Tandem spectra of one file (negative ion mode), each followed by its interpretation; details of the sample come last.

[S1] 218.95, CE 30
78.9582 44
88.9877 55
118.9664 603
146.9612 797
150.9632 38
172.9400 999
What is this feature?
Likely inorganic or metal-containing ion. Retention time: 4.8 min.

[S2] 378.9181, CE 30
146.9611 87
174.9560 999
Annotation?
Likely inorganic or metal-containing ion. This scan alone may not settle the call. Retention time: 4.8 min.

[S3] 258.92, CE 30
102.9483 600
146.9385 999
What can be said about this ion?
Likely inorganic or metal-containing ion. Retention time: 5.1 min.

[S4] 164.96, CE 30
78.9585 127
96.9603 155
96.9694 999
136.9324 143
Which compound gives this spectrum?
Likely inorganic or metal-containing ion. Retention time: 5.1 min.

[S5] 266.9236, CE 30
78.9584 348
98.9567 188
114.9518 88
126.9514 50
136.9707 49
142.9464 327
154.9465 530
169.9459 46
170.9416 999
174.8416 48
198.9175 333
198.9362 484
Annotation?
Likely inorganic or metal-containing ion. Retention time: 4.9 min.

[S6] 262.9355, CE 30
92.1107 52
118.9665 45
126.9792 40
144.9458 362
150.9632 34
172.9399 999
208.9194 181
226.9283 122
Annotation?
Likely inorganic or metal-containing ion. Retention time: 4.9 min.

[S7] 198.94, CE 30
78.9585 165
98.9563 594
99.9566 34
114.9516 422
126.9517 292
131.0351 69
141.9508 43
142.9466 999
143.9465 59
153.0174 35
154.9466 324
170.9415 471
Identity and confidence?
Likely inorganic or metal-containing ion. Retention time: 4.8 min.

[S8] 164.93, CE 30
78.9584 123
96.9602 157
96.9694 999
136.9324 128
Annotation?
Likely inorganic or metal-containing ion. The spectrum may be mixed. Retention time: 5.2 min.

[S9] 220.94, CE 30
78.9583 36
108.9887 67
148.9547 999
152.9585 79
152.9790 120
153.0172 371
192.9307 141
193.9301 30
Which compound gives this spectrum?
Likely inorganic or metal-containing ion. Retention time: 4.9 min.

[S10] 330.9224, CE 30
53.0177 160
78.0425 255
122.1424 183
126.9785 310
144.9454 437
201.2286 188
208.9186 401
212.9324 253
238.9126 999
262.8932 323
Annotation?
Likely inorganic or metal-containing ion. Retention time: 5.0 min.

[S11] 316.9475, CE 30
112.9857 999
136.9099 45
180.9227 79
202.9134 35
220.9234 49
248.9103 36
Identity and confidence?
Likely inorganic or metal-containing ion. Retention time: 5.0 min.

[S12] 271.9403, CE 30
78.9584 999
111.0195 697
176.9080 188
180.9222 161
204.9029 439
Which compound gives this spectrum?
Likely inorganic or metal-containing ion. Retention time: 5.0 min.

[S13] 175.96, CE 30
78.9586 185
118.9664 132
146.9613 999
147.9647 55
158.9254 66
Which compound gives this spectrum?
Likely inorganic or metal-containing ion. Retention time: 5.1 min.

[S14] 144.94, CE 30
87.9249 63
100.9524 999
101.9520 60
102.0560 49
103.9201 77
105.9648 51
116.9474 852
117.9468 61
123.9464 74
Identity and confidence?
Likely inorganic or metal-containing ion. Retention time: 5.1 min.

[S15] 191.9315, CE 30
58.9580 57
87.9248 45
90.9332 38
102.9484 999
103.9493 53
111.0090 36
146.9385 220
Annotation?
Likely inorganic or metal-containing ion. Retention time: 4.8 min.

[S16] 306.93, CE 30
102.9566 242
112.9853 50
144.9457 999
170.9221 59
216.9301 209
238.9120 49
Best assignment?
Likely inorganic or metal-containing ion. Retention time: 5.1 min.

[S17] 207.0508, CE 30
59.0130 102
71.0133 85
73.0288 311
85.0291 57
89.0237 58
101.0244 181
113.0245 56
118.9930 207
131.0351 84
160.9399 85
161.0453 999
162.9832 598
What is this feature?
By mass alone: 161.0453 C6H9O5-, 131.0351 C5H7O4-, 113.0245 C5H5O3-, 101.0244 C4H5O3-, 85.0291 C4H5O2-, 71.0133 C3H3O2-. Commonly read as 161.0453 (hexose fragment), though other structures fit. Retention time: 5.2 min.

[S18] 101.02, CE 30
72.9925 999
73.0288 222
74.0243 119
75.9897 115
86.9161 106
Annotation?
No confident match or formula. Retention time: 5.2 min.

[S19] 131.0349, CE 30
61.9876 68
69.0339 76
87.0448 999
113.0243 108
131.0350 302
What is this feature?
By mass alone: 113.0243 C5H5O3-, 87.0448 C4H7O2-. Retention time: 4.9 min.

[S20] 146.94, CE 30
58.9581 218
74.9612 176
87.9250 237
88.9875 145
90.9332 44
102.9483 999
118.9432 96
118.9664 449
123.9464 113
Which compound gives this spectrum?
Likely inorganic or metal-containing ion. Retention time: 4.9 min.

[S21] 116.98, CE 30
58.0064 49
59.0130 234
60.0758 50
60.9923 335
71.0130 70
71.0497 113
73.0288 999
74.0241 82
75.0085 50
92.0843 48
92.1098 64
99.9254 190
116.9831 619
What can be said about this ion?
Not annotated. Retention time: 5.2 min.

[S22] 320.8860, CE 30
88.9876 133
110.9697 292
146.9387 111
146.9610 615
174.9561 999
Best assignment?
Likely inorganic or metal-containing ion. Retention time: 5.2 min.

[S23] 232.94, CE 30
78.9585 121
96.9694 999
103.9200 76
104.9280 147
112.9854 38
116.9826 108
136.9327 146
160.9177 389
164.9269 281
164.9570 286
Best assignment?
Likely inorganic or metal-containing ion. Retention time: 4.9 min.

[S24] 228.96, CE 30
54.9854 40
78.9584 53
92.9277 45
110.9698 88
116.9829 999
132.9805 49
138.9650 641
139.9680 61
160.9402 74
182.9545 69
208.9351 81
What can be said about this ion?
Likely inorganic or metal-containing ion. Retention time: 5.1 min.

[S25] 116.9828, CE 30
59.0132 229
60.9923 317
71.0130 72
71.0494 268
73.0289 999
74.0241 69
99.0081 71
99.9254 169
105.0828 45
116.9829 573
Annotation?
Unknown. Retention time: 5.0 min.

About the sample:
Sample origin: Zea mays
Acquired on: Thermo Q Exactive Orbitrap
This injection: material: Maize kernel; time: 16 days after pollination; treatment: control temperature (normal day / normal night); method: negative mode; chromatography: Reversed phase; ACE Excel 2 C18-PFP (100 x 2.1mm, 2um)
Study: 2014 Biotron Experiment Metabolites
